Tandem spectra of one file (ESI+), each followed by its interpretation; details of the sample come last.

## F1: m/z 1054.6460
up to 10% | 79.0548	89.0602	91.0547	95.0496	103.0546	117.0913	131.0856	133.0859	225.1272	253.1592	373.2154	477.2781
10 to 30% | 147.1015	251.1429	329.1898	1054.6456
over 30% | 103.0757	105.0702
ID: Small ions: 147.1015 C7H15O3+, 133.0859 C6H13O3+, 131.0856 C10H11+, 105.0702 C8H9+, 103.0757 C5H11O2+, 103.0546 C8H7+, 89.0602 C4H9O2+, 79.0548 C6H7+. CE 27.5.

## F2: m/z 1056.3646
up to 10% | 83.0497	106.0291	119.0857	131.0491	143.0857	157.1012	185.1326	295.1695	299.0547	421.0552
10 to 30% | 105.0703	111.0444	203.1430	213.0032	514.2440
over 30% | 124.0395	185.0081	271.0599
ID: Small ions: 157.1012 C12H13+, 143.0857 C11H11+, 124.0395 C6H6NO2+, 119.0857 C9H11+, 111.0444 C6H7O2+, 105.0703 C8H9+, 83.0497 C5H7O+. CE 27.5.

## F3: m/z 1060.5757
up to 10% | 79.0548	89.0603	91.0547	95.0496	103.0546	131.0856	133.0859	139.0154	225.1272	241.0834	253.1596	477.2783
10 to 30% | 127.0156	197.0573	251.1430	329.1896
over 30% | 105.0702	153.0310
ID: Small ions: 133.0859 C6H13O3+, 131.0856 C10H11+, 105.0702 C8H9+, 103.0546 C8H7+, 89.0603 C4H9O2+, 79.0548 C6H7+. CE 27.5.

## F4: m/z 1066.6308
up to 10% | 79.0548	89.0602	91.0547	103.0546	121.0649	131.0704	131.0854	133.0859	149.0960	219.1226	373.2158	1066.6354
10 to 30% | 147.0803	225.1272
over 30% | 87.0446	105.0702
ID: Small ions: 131.0704 C6H11O3+, 105.0702 C8H9+, 91.0547 C7H7+, 89.0602 C4H9O2+, 87.0446 C4H7O2+. CE 27.5.

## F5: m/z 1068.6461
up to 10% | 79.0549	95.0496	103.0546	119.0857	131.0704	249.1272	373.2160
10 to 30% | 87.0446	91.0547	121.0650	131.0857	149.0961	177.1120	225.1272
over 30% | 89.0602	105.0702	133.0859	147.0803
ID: Small ions: 149.0961 C10H13O+, 133.0859 C6H13O3+, 131.0857 C10H11+, 131.0704 C6H11O3+, 121.0650 C8H9O+, 119.0857 C9H11+, 105.0702 C8H9+, 103.0546 C8H7+, 95.0496 C6H7O+, 91.0547 C7H7+, 89.0602 C4H9O2+, 87.0446 C4H7O2+, 79.0549 C6H7+. CE 27.5.

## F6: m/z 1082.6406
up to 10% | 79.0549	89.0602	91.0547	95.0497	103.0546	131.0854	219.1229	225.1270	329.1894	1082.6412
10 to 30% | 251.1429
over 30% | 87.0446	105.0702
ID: Small ions: 105.0702 C8H9+, 103.0546 C8H7+, 87.0446 C4H7O2+, 79.0549 C6H7+. CE 27.5.

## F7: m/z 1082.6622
up to 10% | 79.0549 [C6H7+]	87.0447 [C4H7O2+]	95.0497 [C6H7O+]	103.0546 [C8H7+]	119.0857 [C9H11+]	131.0856 [C10H11+]	373.2165 [C26H29O2+]
10 to 30% | 89.0602 [C4H9O2+]	91.0547 [C7H7+]	121.0649 [C8H9O+]	133.0860 [C6H13O3+]	147.1011 [C7H15O3+]	149.0961 [C10H13O+]	225.1273 [C16H17O+]	1082.6603 [C57H96NO18+ precursor]
over 30% | 103.0757 [C5H11O2+]	105.0702 [C8H9+]	147.0805 [C10H11O+]
ID: Ion C57H96NO18+, likely [M+NH4]+ of C57H92O18; structure open. CE 27.5.

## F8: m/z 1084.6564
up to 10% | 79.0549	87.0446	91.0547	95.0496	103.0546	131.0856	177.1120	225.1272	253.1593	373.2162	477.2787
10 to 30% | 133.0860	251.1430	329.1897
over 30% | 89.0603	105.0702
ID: Small ions: 133.0860 C6H13O3+, 131.0856 C10H11+, 105.0702 C8H9+, 103.0546 C8H7+, 95.0496 C6H7O+, 89.0603 C4H9O2+, 87.0446 C4H7O2+, 79.0549 C6H7+. CE 27.5.

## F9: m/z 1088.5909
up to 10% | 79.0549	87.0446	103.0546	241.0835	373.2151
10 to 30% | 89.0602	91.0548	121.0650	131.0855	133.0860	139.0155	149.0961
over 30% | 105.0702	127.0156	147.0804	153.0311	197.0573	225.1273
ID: Small ions: 149.0961 C10H13O+, 133.0860 C6H13O3+, 131.0855 C10H11+, 121.0650 C8H9O+, 105.0702 C8H9+, 103.0546 C8H7+, 91.0548 C7H7+, 89.0602 C4H9O2+, 87.0446 C4H7O2+, 79.0549 C6H7+. CE 27.5.

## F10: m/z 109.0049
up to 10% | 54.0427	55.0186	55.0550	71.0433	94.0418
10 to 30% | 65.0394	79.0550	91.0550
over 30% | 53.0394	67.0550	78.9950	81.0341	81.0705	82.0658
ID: Precursor loses CH2O to 78.9950. CE 27.5.

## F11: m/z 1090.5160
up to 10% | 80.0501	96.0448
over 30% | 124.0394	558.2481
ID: Small ions: 124.0394 C6H6NO2+, 96.0448 C5H6NO+. CE 27.5.

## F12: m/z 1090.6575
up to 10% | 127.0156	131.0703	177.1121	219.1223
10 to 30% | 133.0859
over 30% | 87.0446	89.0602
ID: Small ions: 133.0859 C6H13O3+, 131.0703 C6H11O3+, 89.0602 C4H9O2+, 87.0446 C4H7O2+. CE 27.5.

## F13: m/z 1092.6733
up to 10% | 117.0912	131.0703 [C6H11O3+]	175.0965 [C8H15O4+]	221.1380 [C10H21O5+]
10 to 30% | 177.1120 [C8H17O4+]
over 30% | 87.0446 [C4H7O2+]	89.0602 [C4H9O2+]	133.0859 [C6H13O3+]
ID: Likely OCCOCCOCCOCCOCCOCCOCCOCCOCCOCCOCCOCCOCCOCCOCCOCCOCCOCCOCCOCCOCCOCCOCCOCCO (C48H98O25, [M+NH4]+). CE 27.5.
Candidates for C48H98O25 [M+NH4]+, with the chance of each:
OCCOCCOCCOCCOCCOCCOCCOCCOCCOCCOCCOCCOCCOCCOCCOCCOCCOCCOCCOCCOCCOCCOCCOCCO (0.71)
not listed (0.29)

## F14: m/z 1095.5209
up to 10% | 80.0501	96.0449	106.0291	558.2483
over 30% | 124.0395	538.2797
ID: Small ions: 124.0395 C6H6NO2+, 96.0449 C5H6NO+, 80.0501 C5H6N+. CE 27.5.

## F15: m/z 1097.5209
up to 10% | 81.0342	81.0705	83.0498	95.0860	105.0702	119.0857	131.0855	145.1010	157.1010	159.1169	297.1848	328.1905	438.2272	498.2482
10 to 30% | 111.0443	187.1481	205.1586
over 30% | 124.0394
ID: Small ions: 159.1169 C12H15+, 145.1010 C11H13+, 124.0394 C6H6NO2+, 119.0857 C9H11+, 111.0443 C6H7O2+, 105.0702 C8H9+, 83.0498 C5H7O+. CE 27.5.

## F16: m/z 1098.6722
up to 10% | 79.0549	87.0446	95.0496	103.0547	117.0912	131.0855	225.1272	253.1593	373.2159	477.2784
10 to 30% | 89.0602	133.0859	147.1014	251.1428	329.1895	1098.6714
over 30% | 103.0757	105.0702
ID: Small ions: 147.1014 C7H15O3+, 133.0859 C6H13O3+, 131.0855 C10H11+, 117.0912 C6H13O2+, 105.0702 C8H9+, 103.0757 C5H11O2+, 103.0547 C8H7+, 89.0602 C4H9O2+, 79.0549 C6H7+. CE 27.5.

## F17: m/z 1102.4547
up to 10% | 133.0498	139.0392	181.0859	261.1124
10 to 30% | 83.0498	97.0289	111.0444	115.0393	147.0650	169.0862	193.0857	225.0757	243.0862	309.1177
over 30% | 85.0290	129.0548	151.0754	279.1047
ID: Small ions: 139.0392 C7H7O3+, 133.0498 C5H9O4+, 129.0548 C6H9O3+, 115.0393 C5H7O3+, 111.0444 C6H7O2+, 97.0289 C5H5O2+, 85.0290 C4H5O2+, 83.0498 C5H7O+. CE 27.5.

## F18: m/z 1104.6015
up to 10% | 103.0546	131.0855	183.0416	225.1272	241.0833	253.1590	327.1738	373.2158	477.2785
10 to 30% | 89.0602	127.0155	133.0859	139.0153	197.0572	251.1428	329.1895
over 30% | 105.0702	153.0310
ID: Small ions: 133.0859 C6H13O3+, 131.0855 C10H11+, 105.0702 C8H9+, 103.0546 C8H7+, 89.0602 C4H9O2+. CE 27.5.

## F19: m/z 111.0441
10 to 30% | 65.0394 [C5H5+ loss of CH2O2]	111.0442 [C6H7O2+ precursor]
over 30% | 55.0551 [C4H7+ loss of C2O2]	69.0342 [C4H5O+ loss of C2H2O]	83.0497 [C5H7O+ loss of CO]
ID: Ion C6H7O2+, likely [M+H]+ of C6H6O2; structure open. CE 27.5.
Candidates, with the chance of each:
Hydroquinone, Oc1ccc(O)cc1 as [M+H]+ (0.16)
5-acetyloxolan-2-one, CC(=O)C1CCC(=O)O1 as [M+H-H2O]+ (0.06)
not listed (0.78)

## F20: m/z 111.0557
up to 10% | 56.0503 [C3H6N+ loss of C2HNO]	68.0503 [C4H6N+ loss of HNCO]	69.0342 [C4H5O+ loss of CH2N2]	81.0453 [C4H5N2+ loss of CH2O]	95.0245
over 30% | 70.0659	82.0532	83.0610 [C4H7N2+ loss of CO]	111.0556 [C5H7N2O+ precursor]
ID: Likely Imidazole-4-acetaldehyde, O=CCc1c[nH]cn1 (C5H6N2O, [M+H]+). Likely class: Azoles. CE 27.5.
Candidates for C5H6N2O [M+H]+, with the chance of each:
Imidazole-4-acetaldehyde, O=CCc1c[nH]cn1 (0.80)
not listed (0.20)

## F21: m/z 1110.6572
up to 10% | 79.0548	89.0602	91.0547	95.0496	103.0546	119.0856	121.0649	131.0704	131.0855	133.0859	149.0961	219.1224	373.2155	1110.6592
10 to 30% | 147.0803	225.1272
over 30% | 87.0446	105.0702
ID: Small ions: 131.0855 C10H11+, 121.0649 C8H9O+, 105.0702 C8H9+, 103.0546 C8H7+, 91.0547 C7H7+, 89.0602 C4H9O2+, 87.0446 C4H7O2+. CE 27.5.

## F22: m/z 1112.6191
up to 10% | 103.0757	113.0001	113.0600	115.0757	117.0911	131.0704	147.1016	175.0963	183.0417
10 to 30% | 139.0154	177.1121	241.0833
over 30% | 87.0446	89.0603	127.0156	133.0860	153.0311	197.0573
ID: Small ions: 133.0860 C6H13O3+, 131.0704 C6H11O3+, 117.0911 C6H13O2+, 113.0600 C6H9O2+, 103.0757 C5H11O2+, 89.0603 C4H9O2+, 87.0446 C4H7O2+. CE 27.5.

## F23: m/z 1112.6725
up to 10% | 79.0549 [C6H7+]	95.0496 [C6H7O+]	119.0857 [C9H11+]	129.0700 [C10H9+]	131.0704 [C6H11O3+]	373.2160 [C26H29O2+]
10 to 30% | 87.0446 [C4H7O2+]	91.0547 [C7H7+]	103.0546 [C8H7+]	121.0649 [C8H9O+]	131.0857 [C10H11+]	149.0961 [C10H13O+]	177.1121 [C8H17O4+]
over 30% | 89.0602 [C4H9O2+]	105.0702 [C8H9+]	133.0859 [C6H13O3+]	147.0804 [C10H11O+]	225.1272 [C16H17O+]
ID: Best ion formula, uncertain: C58H98NO19+. CE 27.5.

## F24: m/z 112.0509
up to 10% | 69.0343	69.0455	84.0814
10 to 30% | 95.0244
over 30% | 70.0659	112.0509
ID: Ion C4H6N3O+, likely [M+H]+ of C4H5N3O; structure open. Some main peaks are unassigned, so the spectrum may be mixed. CE 27.5.

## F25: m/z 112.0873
over 30% | 70.0659 [C4H8N+ loss of CH2N2]
ID: Best ion formula, uncertain: C5H10N3+. CE 27.5.

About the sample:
Species named by the depositors: Scutellaria barbata
MS platform: Q Exactive
Data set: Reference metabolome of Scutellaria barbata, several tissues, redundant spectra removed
